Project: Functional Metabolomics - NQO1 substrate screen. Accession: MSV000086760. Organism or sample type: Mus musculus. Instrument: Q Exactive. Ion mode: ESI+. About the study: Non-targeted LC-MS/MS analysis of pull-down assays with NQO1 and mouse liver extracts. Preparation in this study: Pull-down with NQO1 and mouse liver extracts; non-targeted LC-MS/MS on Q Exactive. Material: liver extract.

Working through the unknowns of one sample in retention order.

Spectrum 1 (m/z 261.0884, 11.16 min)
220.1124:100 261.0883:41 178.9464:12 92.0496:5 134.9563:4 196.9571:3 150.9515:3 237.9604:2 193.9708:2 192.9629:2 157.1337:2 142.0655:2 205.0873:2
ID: Likely inorganic or metal-containing ion. A better scan would help confirm this.

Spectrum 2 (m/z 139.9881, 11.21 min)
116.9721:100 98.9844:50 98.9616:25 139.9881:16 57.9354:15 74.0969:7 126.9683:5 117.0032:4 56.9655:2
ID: Likely inorganic or metal-containing ion.

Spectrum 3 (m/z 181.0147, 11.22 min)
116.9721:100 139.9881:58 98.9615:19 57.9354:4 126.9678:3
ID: Likely inorganic or metal-containing ion.

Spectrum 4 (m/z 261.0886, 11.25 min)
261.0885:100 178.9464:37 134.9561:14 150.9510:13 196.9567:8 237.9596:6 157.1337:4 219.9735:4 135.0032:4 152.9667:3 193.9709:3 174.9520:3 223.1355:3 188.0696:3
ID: Likely inorganic or metal-containing ion.

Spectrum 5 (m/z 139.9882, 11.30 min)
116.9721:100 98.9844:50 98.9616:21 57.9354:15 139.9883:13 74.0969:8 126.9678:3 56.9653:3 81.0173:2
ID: Likely inorganic or metal-containing ion.

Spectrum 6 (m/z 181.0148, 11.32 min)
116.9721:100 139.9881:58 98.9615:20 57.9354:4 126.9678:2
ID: Likely inorganic or metal-containing ion.

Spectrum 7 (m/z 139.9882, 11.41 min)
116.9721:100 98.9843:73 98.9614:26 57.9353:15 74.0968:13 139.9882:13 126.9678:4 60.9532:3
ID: Likely inorganic or metal-containing ion.

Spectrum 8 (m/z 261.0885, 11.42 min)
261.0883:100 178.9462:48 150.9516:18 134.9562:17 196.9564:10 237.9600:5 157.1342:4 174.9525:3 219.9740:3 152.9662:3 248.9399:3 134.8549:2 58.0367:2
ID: Likely inorganic or metal-containing ion.
